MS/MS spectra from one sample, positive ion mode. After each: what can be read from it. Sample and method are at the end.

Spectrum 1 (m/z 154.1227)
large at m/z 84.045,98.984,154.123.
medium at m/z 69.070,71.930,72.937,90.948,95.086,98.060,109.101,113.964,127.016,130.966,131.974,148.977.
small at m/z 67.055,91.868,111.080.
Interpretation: Ion formula probably C9H16NO+. Eluted at 3.2 min.

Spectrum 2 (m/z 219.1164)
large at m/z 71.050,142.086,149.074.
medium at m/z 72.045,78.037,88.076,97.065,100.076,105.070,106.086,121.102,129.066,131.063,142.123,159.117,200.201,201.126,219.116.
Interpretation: Ion formula probably C9H19N2O2S+. Eluted at 3.4 min.
Assigned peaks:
  219.116: precursor
  149.074: C5H13N2OS+ (C4H6O lost)
  142.123: C8H16NO+ (CH3NOS lost)
  142.086: C7H12NO2+ (C2H7NS lost)
  131.063: C5H11N2S+ (C4H8O2 lost)
  129.066: C5H9N2O2+ (C4H10S lost)
  121.102: C9H13+ (H6N2O2S lost)
  106.086: C4H12NO2+
  105.070: C8H9+
  100.076: C5H10NO+
  97.065: C6H9O+
  88.076: C4H10NO+
  78.037: C2H8NS+
  72.045: C3H6NO+
  71.050: C4H7O+

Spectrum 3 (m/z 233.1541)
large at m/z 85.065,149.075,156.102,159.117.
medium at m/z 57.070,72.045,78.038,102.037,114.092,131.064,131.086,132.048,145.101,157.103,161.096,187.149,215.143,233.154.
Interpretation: Ion formula probably C15H21O2+. The call may need more than this one scan. Much of the strong signal is not assigned to this ion. Eluted at 3.8 min.

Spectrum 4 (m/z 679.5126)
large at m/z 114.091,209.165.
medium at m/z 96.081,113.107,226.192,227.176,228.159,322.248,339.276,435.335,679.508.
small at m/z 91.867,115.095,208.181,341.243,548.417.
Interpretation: [M+H]+ of C36H66N6O6; a weak lead is O=C1CCCCCNC(=O)CCCCCNC(=O)CCCCCNC(=O)CCCCCNC(=O)CCCCCNC(=O)CCCCCN1 or something close to it. Likely class: Lactams. Eluted at 3.8 min.
Assigned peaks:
  679.508: precursor
  548.417: C30H54N5O4+
  341.243: C18H33N2O4+
  339.276: C18H35N4O2+
  322.248: C16H30N6O+•
  228.159: C12H22NO3+
  227.176: C12H23N2O2+
  226.192: C12H24N3O+
  209.165: C12H21N2O+
  208.181: C12H22N3+
  114.091: C6H12NO+
  113.107: C6H13N2+
  96.081: C6H10N+
Ranked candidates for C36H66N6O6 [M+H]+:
  O=C1CCCCCNC(=O)CCCCCNC(=O)CCCCCNC(=O)CCCCCNC(=O)CCCCCNC(=O)CCCCCN1 0.42
  none of these 0.58

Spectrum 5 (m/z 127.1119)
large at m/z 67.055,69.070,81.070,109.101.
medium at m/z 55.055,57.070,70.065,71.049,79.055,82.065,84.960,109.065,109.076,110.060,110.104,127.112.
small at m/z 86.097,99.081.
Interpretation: Likely formula C8H14O ([M+H]+, ion C8H15O+). Eluted at 3.9 min.
Assigned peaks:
  127.112: precursor
  109.101: C8H13+ (H2O lost)
  99.081: C6H11O+ (C2H4 lost)
  81.070: C6H9+ (C2H6O lost)
  79.055: C6H7+ (C2H8O lost)
  71.049: C4H7O+ (C4H8 lost)
  69.070: C5H9+ (C3H6O lost)
  67.055: C5H7+ (C3H8O lost)
  57.070: C4H9+ (C4H6O lost)
  55.055: C4H7+ (C4H8O lost)

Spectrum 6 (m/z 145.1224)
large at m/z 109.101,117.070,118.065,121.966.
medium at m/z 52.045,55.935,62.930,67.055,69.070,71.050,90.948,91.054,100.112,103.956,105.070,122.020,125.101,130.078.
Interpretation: Likely formula C8H16O2 ([M+H]+, ion C8H17O2+). Much of the strong signal is not assigned to this ion. Eluted at 3.9 min.

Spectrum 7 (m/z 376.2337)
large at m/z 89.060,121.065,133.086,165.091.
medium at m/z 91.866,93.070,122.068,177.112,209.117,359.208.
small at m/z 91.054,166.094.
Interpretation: [M+NH4]+ of C18H30O7, probably OCCOCCOCCOCCOCCOCCOc1ccccc1. Likely class: Phenol ethers. Eluted at 3.9 min.
Assigned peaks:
  177.112: C8H17O4+ from *CCOCCOCCOCCO
  165.091: C10H13O2+ from *CCOCCOc1ccccc1
  133.086: C6H13O3+ from *CCOCCOCCO
  121.065: C8H9O+ from *CCOc1ccccc1
  93.070: C7H9+
  91.054: C7H7+
  89.060: C4H9O2+ from *CCOCCO
Ranked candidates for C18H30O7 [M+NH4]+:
  OCCOCCOCCOCCOCCOCCOc1ccccc1 0.78
  none of these 0.22

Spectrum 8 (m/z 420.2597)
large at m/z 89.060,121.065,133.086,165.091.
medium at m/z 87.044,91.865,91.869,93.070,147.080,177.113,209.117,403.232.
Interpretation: [M+NH4]+ of C20H34O8, probably OCCOCCOCCOCCOCCOCCOCCOc1ccccc1. Eluted at 4.0 min.
Assigned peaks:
  209.117: C12H17O3+ from *CCOCCOCCOc1ccccc1
  177.113: C8H17O4+ from *CCOCCOCCOCCO
  165.091: C10H13O2+ from *CCOCCOc1ccccc1
  147.080: C10H11O+
  133.086: C6H13O3+ from *CCOCCOCCO
  121.065: C8H9O+ from *CCOc1ccccc1
  93.070: C7H9+
  89.060: C4H9O2+ from *CCOCCO
  87.044: C4H7O2+
Ranked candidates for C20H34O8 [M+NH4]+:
  OCCOCCOCCOCCOCCOCCOCCOc1ccccc1 0.78
  none of these 0.22

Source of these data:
Species: Pseudomonas psychrophila
Acquired on: Q Exactive
Preparation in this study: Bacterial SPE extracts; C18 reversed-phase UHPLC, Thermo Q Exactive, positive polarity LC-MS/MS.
This injection: dose: 3 mM; treatment: 3 mM iron added; method: C18 RP, positive, Q Exactive
Title: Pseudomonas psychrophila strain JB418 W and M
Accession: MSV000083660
